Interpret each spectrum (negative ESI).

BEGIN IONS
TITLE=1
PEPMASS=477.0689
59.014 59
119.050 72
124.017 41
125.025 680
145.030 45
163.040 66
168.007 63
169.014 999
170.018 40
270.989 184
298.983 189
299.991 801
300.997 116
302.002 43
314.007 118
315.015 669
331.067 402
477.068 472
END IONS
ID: Ion formula probably C21H17O13-. (p = 0.80). Collision energy 27.5.
Peaks:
- 59.014 C2H3O2-
- 119.050 C8H7O-
- 125.025 C6H5O3-
- 145.030 C9H5O2-
- 163.040 C9H7O3-
- 169.014 C7H5O5-
- 477.068 C21H17O13- precursor

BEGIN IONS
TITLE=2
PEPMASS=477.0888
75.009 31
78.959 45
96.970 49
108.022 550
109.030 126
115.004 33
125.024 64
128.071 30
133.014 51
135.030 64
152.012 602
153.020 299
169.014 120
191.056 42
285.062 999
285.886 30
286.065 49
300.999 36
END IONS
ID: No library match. No formula scored well. Low-mass fragments fit 125.024 C6H5O3-, 109.030 C6H5O2-. Collision energy 27.5.

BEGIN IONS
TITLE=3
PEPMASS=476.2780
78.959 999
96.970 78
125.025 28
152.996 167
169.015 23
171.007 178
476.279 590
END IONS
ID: Likely GP-NAE 18:2, CCCCCC=CCC=CCCCCCCCC(=O)NCCOP(=O)(O)OCC(O)CO or a close isomer (C23H44NO7P, [M-H]-). Likely class: Glycerophospholipids. (p = 0.78). Collision energy 27.5.
Peaks:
- 78.959 O3P-
- 96.970 H2O4P-
- 152.996 C3H6O5P-
- 171.007 C3H8O6P-
- 476.279 C23H43NO7P- precursor
Ranked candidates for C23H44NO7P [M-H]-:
- GP-NAE 18:2, CCCCCC=CCC=CCCCCCCCC(=O)NCCOP(=O)(O)OCC(O)CO, p=78%
- other, p=22%

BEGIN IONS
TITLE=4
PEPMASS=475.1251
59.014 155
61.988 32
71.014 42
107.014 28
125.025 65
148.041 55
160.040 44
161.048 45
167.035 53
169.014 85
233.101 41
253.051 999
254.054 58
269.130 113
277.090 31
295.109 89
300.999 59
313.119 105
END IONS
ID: Ion formula probably C23H23O11-. (p = 0.78). Collision energy 27.5.
Peaks:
- 59.014 C2H3O2-
- 71.014 C3H3O2-
- 125.025 C6H5O3-
- 167.035 C8H7O4-
- 169.014 C7H5O5-
- 253.051 C15H9O4-

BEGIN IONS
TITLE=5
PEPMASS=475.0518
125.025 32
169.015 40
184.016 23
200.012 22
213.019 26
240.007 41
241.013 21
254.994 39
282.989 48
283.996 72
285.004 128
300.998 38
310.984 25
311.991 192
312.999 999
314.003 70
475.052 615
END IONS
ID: Tentatively O=c1oc2c3c(cc4c(=O)oc5c(OC6OC(CO)C(O)C(O)C6O)c(O)cc1c5c24)OCO3 or a related isomer (C21H16O13, [M-H]-). Likely class: Tannins. (p = 0.51). Collision energy 27.5.
Peaks:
- 169.015 C7H5O5-
- 475.052 C21H15O13- precursor
Ranked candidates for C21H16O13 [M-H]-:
- Okicamelliaside, O=c1oc2c3c(cc4c(=O)oc5c(O)c(OC6OC(CO)C(O)C(O)C6O)cc1c5c24)OCO3, p=21%
- O=c1oc2c3c(cc4c(=O)oc5c(OC6OC(CO)C(O)C(O)C6O)c(O)cc1c5c24)OCO3, p=18%
- other, p=61%

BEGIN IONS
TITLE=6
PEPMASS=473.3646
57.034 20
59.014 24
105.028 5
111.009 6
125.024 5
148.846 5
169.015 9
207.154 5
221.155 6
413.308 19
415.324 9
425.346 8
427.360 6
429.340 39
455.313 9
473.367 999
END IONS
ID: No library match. No formula scored well. Precursor loses CH2O2 to 427.360. Low-mass fragments fit 125.024 C6H5O3-, 111.009 C5H3O3-, 59.014 C2H3O2-, 57.034 C3H5O-. Collision energy 27.5.

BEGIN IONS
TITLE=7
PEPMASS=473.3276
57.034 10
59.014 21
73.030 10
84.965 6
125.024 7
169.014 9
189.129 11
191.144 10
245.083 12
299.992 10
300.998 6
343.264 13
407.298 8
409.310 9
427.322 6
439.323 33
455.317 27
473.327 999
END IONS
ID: Ion formula C29H45O5-; adduct and structure open. (p = 0.99). Collision energy 27.5.
Peaks:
- 57.034 C3H5O-
- 59.014 C2H3O2-
- 73.030 C3H5O2-
- 125.024 C6H5O3-
- 169.014 C7H5O5-
- 189.129 C13H17O-
- 191.144 C13H19O-
- 245.083 C14H13O4-
- 343.264 C23H35O2-
- 427.322 C28H43O3-
- 455.317 C29H43O4-
- 473.327 C29H45O5- precursor

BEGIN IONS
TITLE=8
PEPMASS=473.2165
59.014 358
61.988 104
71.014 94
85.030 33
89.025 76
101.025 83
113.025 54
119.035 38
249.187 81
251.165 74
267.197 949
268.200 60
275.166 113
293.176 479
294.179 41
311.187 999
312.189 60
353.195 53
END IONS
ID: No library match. No formula scored well. Low-mass fragments fit 113.025 C5H5O3-, 101.025 C4H5O3-, 89.025 C3H5O3-, 71.014 C3H3O2-, 59.014 C2H3O2-. Collision energy 27.5.

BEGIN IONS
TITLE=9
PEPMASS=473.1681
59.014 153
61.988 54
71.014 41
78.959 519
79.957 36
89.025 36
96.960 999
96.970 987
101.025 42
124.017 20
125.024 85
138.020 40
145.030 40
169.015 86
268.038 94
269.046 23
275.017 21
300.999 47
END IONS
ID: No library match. No formula scored well. Low-mass fragments fit 125.024 C6H5O3-, 59.014 C2H3O2-. Collision energy 27.5.

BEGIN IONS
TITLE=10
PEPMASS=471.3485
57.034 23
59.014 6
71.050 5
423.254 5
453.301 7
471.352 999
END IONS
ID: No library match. No formula scored well. Low-mass fragments fit 71.050 C4H7O-, 59.014 C2H3O2-, 57.034 C3H5O-. Collision energy 27.5.

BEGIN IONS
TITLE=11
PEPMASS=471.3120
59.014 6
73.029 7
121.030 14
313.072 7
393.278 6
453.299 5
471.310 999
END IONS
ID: Ion formula probably C29H43O5-. (p = 0.82). Collision energy 27.5.
Peaks:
- 59.014 C2H3O2-
- 73.029 C3H5O2-
- 121.030 C7H5O2-
- 471.310 C29H43O5- precursor

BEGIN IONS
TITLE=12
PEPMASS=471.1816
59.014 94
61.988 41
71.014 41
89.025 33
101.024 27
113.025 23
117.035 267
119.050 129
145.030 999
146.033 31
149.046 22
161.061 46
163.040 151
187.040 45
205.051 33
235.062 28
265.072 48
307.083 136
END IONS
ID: Ion formula probably C29H27O6-. (p = 0.61). Collision energy 27.5.
Peaks:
- 59.014 C2H3O2-
- 71.014 C3H3O2-
- 117.035 C8H5O-
- 119.050 C8H7O-
- 145.030 C9H5O2-
- 161.061 C10H9O2-
- 163.040 C9H7O3-
- 187.040 C11H7O3-
- 265.072 C13H13O6-

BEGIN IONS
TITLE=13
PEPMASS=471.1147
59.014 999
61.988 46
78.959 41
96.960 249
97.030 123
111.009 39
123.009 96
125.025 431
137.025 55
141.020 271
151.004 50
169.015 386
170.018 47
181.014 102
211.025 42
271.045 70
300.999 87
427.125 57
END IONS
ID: Ion formula probably C20H23O13-. (p = 0.82). Collision energy 27.5.
Peaks:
- 59.014 C2H3O2-
- 97.030 C5H5O2-
- 125.025 C6H5O3-
- 137.025 C7H5O3-
- 141.020 C6H5O4-
- 169.015 C7H5O5-
- 181.014 C8H5O5-
- 211.025 C9H7O6-
- 271.045 C11H11O8-
- 427.125 C19H23O11-

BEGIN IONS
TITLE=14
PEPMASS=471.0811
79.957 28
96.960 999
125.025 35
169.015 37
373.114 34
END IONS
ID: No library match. Ranked ion formulas (unconfirmed): C21H19N4O5S2- (100% of fragment height). Collision energy 27.5.

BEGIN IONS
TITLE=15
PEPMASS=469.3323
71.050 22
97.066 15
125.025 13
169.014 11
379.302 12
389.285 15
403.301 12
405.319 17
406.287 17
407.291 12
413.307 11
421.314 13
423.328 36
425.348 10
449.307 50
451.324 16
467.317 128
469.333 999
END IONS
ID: Ion formula C30H45O4-; adduct and structure open. Collision energy 27.5.

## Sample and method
Study organism: Punica granatum
Mass spectrometer: Q Exactive
Project: Reference metabolome of Punica granatum, several tissues, redundant spectra removed
